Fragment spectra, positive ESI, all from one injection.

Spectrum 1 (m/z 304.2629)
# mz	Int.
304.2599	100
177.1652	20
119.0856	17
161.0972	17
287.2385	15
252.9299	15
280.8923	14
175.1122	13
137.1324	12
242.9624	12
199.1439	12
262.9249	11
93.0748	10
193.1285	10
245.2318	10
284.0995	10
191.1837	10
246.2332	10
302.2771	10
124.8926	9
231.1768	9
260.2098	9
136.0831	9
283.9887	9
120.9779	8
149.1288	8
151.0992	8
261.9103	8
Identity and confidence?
Candidate ion formulas, none certain: C20H34NO+, score 0.71. If right, neutral C20H33NO, [M+H]+. Retention time: 398 s.

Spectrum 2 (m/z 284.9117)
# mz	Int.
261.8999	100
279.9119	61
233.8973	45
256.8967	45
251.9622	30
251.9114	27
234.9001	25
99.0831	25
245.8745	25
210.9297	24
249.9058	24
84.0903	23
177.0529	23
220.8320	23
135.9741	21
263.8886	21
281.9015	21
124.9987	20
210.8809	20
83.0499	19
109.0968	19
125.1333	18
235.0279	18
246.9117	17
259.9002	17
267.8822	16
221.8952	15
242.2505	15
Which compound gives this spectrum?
Not annotated. Retention time: 450 s.

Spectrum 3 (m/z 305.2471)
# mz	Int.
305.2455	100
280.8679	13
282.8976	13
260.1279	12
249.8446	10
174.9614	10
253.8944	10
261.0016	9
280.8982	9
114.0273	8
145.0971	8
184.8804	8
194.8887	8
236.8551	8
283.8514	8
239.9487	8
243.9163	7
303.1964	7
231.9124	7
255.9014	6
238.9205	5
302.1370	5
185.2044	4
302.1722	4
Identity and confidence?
Tentative composition C18H34NaO2+. This ion alone may not settle the call. Retention time: 459 s.

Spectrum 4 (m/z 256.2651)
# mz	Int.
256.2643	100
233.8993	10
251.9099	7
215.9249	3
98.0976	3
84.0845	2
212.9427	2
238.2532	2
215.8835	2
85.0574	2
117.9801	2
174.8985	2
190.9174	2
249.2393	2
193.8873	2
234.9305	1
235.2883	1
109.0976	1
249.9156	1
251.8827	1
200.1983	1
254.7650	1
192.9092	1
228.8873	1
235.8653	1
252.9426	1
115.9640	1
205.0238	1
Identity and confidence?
Tentative composition C16H34NO+. This spectrum alone may not be enough to confirm it. Retention time: 472 s.

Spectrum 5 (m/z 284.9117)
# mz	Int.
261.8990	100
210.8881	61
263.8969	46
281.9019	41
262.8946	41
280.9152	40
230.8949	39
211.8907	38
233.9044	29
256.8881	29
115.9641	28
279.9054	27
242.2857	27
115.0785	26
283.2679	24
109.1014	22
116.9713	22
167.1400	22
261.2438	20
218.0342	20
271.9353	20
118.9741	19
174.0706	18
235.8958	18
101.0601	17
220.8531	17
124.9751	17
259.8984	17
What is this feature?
Unknown. Retention time: 519 s.

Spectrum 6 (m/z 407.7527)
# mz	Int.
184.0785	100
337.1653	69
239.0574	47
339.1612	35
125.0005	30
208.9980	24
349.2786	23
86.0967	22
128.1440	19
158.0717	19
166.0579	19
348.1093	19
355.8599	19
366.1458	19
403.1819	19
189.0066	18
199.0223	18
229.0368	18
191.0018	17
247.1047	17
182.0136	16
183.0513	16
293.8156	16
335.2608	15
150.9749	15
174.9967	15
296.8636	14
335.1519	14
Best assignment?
Unknown. Retention time: 592 s.

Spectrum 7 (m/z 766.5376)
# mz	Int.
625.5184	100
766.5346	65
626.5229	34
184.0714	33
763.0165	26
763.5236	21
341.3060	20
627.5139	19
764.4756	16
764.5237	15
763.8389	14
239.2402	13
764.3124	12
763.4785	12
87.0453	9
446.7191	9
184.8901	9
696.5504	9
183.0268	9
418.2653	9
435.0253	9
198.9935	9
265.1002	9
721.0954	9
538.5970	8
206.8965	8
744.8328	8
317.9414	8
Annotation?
Precursor loses C2H8NO4P to 625.5184. The ion is C43H77NO8P+. Retention time: 720 s.

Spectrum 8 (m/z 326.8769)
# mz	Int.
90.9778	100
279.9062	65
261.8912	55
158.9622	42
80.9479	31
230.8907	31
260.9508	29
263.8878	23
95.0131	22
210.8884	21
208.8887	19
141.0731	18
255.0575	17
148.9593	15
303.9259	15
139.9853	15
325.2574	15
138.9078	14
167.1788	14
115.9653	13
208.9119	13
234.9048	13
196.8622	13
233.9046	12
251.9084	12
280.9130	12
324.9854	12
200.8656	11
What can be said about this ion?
Unknown. Retention time: 786 s.

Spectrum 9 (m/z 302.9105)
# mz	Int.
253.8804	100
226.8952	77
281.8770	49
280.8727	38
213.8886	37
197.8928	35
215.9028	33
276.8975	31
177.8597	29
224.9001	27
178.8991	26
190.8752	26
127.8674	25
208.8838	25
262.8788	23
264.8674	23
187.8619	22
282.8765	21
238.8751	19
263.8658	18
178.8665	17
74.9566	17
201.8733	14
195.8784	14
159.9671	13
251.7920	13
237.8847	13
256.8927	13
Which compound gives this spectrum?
Candidate ion formulas, none certain: C5H6Cl2NaO7S+, score 0.75. If right, neutral C5H6Cl2O7S, [M+Na]+. Assuming C5H6Cl2NaO7S+: assigned ions: 262.8788 C2H2Cl2NaO7S+, 226.8952 C3H2Cl2NaO4S+, 208.8838 C3Cl2NaO3S+. Retention time: 900 s.

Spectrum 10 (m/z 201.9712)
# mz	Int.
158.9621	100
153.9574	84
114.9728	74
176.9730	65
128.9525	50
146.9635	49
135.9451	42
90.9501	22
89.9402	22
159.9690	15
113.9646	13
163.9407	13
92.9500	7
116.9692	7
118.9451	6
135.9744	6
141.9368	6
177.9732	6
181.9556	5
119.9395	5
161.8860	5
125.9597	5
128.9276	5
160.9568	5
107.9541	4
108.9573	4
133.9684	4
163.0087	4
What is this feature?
Likely inorganic or metal-containing ion. Retention time: 901 s.

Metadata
Organism: Mus musculus
Instrument: maXis
Treatment: saline, Streptococcus
Material: serum
Dataset: CalTech murine model autism study 2nd set
Repository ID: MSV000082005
